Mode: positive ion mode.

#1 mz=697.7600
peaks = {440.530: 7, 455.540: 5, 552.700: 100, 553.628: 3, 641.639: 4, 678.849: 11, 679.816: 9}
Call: Likely inorganic or metal-containing ion. RT = 67.6 min

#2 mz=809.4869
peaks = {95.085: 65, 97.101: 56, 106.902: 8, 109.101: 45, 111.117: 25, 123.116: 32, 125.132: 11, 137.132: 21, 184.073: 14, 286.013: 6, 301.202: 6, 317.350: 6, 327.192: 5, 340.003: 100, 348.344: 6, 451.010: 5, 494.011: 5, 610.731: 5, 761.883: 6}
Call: By mass alone: 137.132 C10H17+, 125.132 C9H17+, 123.116 C9H15+, 111.117 C8H15+, 109.101 C8H13+, 97.101 C7H13+, 95.085 C7H11+. RT = 67.7 min

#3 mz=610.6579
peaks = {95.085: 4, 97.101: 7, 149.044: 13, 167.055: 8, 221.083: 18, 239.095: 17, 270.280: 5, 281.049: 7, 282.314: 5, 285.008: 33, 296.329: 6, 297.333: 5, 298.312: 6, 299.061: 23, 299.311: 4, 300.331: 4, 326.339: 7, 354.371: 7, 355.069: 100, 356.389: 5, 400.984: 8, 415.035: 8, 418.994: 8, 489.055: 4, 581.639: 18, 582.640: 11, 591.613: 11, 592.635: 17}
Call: Likely siloxane background ion. RT = 67.7 min

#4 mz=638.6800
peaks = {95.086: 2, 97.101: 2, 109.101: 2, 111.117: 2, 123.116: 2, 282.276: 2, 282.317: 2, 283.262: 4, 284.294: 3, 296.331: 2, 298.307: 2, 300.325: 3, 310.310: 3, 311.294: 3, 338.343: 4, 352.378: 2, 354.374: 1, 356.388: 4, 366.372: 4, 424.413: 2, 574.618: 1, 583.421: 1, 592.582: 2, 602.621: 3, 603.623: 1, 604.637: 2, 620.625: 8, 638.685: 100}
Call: By mass alone: 123.116 C9H15+, 111.117 C8H15+, 109.101 C8H13+, 97.101 C7H13+, 95.086 C7H11+. RT = 67.3 min

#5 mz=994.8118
peaks = {93.070: (5, "C7H9+"), 95.085: (22, "C7H11+"), 97.064: (7, "C6H9O+"), 97.101: (8, "C7H13+"), 107.085: (6, "C8H11+"), 109.101: (12, "C8H13+"), 111.117: 4, 121.101: (12, "C9H13+"), 133.101: (5, "C10H13+"), 135.116: (10, "C10H15+"), 137.132: 3, 147.116: 3, 149.133: (5, "C11H17+"), 154.026: (11, "C3H9NO4P+"), 210.053: (5, "C6H13NO5P+"), 279.266: 7, 304.298: (4, "C21H38N+"), 305.283: (9, "C21H37O+"), 310.309: (100, "C20H40NO+"), 338.339: (7, "C22H44NO+"), 339.289: (8, "C21H39O3+"), 402.275: (22, "C21H41NO4P+"), 408.285: (5, "C20H43NO5P+"), 474.300: 4, 558.559: (13, "C38H72NO+"), 587.542: 5, 630.517: 3, 656.535: (25, "C38H75NO5P+")}
Call: C59H113NO8P+; most likely C59H112NO8P as [M+H]+. No structure assigned. RT = 67.8 min.
Structure candidates for C59H112NO8P [M+H]+, most likely first: CCCCCCC=CCCCCCCCCCC(=O)OC(COC=CCCCCCCC=CCCCCCCCC)COP(=O)(O)OCCNC(=O)CCCCCCCCCCCCCCCCC 0.30; not listed 0.70

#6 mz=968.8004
peaks = {93.070: (10, "C7H9+"), 95.085: (22, "C7H11+"), 97.065: (15, "C6H9O+"), 97.101: (13, "C7H13+"), 107.085: (10, "C8H11+"), 109.101: (18, "C8H13+"), 111.116: (8, "C8H15+"), 121.101: (21, "C9H13+"), 123.116: (10, "C9H15+"), 135.116: (22, "C10H15+"), 137.131: 3, 149.132: (11, "C11H17+"), 154.026: (24, "C3H9NO4P+"), 184.073: (22, "C5H15NO4P+"), 210.052: (7, "C6H13NO5P+"), 219.210: 3, 247.241: 4, 261.257: (5, "C19H33+"), 265.252: (8, "C18H33O+"), 279.267: (59, "C19H35O+"), 310.309: (100, "C20H40NO+"), 339.288: (8, "C21H39O3+"), 376.260: (12, "C19H39NO4P+"), 408.286: 10, 474.296: (6, "C24H45NO6P+"), 532.543: 6, 561.523: (14, "C37H69O3+"), 630.520: (15, "C36H73NO5P+")}
Call: C57H111NO8P+; most likely C57H110NO8P as [M+H]+. No structure assigned. RT = 67.6 min.
Structure candidates for C57H110NO8P [M+H]+, most likely first: CCCCCCCCC=CCCCCCCCC(=O)OC(COC=CCCCCCCCCCCCCCC)COP(=O)(O)OCCNC(=O)CCCCCCCCCCCCCCCCC 0.10; not listed 0.90

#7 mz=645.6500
peaks = {93.070: (9, "C7H9+"), 95.085: (77, "C7H11+"), 97.101: (47, "C7H13+"), 107.085: (14, "C8H11+"), 109.101: (100, "C8H13+"), 111.117: (37, "C8H15+"), 113.059: (20, "C6H9O2+"), 121.101: (14, "C9H13+"), 123.080: (11, "C8H11O+"), 123.116: (89, "C9H15+"), 125.132: (13, "C9H17+"), 135.117: (13, "C10H15+"), 137.096: (15, "C9H13O+"), 137.132: (65, "C10H17+"), 139.111: (9, "C9H15O+"), 149.132: (14, "C11H17+"), 151.112: (9, "C10H15O+"), 151.148: (29, "C11H19+"), 155.106: (10, "C9H15O2+"), 163.148: (11, "C12H19+"), 165.127: (11, "C11H17O+"), 165.163: (18, "C12H21+"), 179.143: (9, "C12H19O+"), 179.179: (13, "C13H23+"), 183.137: (13, "C11H19O2+"), 189.163: (8, "C14H21+"), 207.174: (10, "C14H23O+"), 645.655: (35, "precursor")}
Call: Ion formula probably C44H85O2+. RT = 67.7 min

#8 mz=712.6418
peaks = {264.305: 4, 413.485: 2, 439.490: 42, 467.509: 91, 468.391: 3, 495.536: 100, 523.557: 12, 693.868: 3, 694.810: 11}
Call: The ion is C43H86NO6+. This scan alone may not settle the call. RT = 67.7 min

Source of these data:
Organism or sample type: Homo sapiens
Acquired on: LTQ Orbitrap Velos
Preparation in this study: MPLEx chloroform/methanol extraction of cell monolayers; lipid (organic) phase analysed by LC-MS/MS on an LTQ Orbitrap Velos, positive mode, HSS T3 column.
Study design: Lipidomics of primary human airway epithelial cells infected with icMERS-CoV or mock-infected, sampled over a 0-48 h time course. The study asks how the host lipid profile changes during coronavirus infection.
Method: lipidomics LC-MS/MS positive mode, HSS T3 column, LTQ Orbitrap Velos
Material: primary human airway epithelial cells
Treatment: mock infection
Time: 0 h
Dataset: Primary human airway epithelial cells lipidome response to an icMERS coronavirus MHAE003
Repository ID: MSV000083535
